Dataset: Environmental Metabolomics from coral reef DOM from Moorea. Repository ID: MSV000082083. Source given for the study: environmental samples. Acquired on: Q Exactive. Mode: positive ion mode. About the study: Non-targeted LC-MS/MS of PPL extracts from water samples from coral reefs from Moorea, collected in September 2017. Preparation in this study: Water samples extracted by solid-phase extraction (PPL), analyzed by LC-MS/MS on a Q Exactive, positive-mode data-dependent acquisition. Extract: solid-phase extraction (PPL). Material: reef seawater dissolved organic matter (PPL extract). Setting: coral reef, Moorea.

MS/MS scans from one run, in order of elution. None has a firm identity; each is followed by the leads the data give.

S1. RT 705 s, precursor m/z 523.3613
523.361 100 precursor
211.094 7 C9H16NaO4+
487.392 3
109.101 3 C8H13+
81.070 2 C6H9+
123.117 1 C9H15+
97.102 1 C7H13+
107.085 1 C8H11+
95.085 1 C7H11+
447.348 1 C28H47O4+ (loss of H5NaO3)
313.274 1 C19H37O3+
133.100 1
135.118 1 C10H15+
83.086 1 C6H11+
121.101 1 C9H13+
355.712 1
381.858 1
199.218 1
168.056 1
113.060 1 C6H9O2+
What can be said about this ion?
Ion formula probably C28H52NaO7+. Another ion of the same compound would help confirm this.

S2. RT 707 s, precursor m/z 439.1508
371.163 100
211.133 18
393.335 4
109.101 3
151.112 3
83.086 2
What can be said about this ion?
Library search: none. Ranked ion formulas (unconfirmed): C21H28O8P+ 0.35; C26H24NaO5+ 0.11.

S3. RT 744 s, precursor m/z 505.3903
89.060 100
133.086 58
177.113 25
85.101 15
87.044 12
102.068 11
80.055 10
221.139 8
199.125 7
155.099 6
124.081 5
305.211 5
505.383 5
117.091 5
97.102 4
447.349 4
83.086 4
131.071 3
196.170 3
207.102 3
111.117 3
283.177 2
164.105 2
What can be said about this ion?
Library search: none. No formula scored well. Small ions: 133.086 C6H13O3+, 89.060 C4H9O2+, 87.044 C4H7O2+, 85.101 C6H13+. Often a marker: 133.086 (polyethylene glycol unit), 89.060 (polyethylene glycol unit); isomers are possible.

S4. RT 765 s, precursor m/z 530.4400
299.258 100 C18H35O3+
226.952 71
90.977 63
81.070 60 C6H9+
263.237 60 C18H31O+
95.086 59 C7H11+
158.964 59
97.101 48 C7H13+
83.086 48 C6H11+
245.226 44 C18H29+
109.101 41 C8H13+
281.248 32 C18H33O2+
123.118 27 C9H15+
111.117 25 C8H15+
125.096 25 C8H13O+
155.143 25 C10H19O+
141.128 24 C9H17O+
121.101 20 C9H13+
313.275 20 C19H37O3+
203.128 20 C10H19O4+
133.101 20 C10H13+
187.134 19 C10H19O3+
107.086 18 C8H11+
137.133 18 C10H17+
161.133 17 C12H17+
147.117 17 C11H15+
447.346 16
179.143 9 C12H19O+
What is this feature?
Ion C30H60NO6+, likely [M+NH4]+ of C30H56O6; structure open.

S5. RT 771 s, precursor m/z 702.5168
429.249 100 C22H37O8+
497.384 78 C29H53O6+
483.369 72 C28H51O6+
125.096 52 C8H13O+
83.086 49 C6H11+
189.112 39 C9H17O4+
203.128 37 C10H19O4+
111.081 37 C7H11O+
97.101 36 C7H13+
226.952 24
139.076 23 C8H11O2+
157.086 22 C8H13O3+
653.465 22 C37H65O9+ (loss of CH7NO)
95.086 16 C7H11+
135.081 14 C9H11O+
107.086 14 C8H11+
158.964 12
153.091 11 C9H13O2+
81.070 11 C6H9+
227.201 10 C14H27O2+
109.101 10 C8H13+
90.977 10
85.102 8 C6H13+
143.107 7 C8H15O2+
93.070 7 C7H9+
79.054 6 C6H7+
171.102 6 C9H15O3+
362.927 6
Annotation?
Ion formula probably C38H72NO10+.

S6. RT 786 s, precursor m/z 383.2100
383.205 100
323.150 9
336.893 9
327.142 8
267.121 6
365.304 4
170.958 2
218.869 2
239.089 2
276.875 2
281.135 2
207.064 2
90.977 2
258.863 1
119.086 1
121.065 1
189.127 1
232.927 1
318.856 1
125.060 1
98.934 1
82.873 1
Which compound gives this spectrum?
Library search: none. No formula scored well. Small ions: 125.060 C7H9O2+, 121.065 C8H9O+, 119.086 C9H11+.

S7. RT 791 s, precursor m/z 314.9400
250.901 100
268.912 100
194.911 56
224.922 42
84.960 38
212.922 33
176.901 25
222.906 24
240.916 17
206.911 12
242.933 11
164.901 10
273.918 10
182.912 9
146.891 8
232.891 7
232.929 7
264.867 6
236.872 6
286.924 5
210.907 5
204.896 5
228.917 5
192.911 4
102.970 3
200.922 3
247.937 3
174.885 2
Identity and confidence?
Reads as inorganic or metal-containing ion.
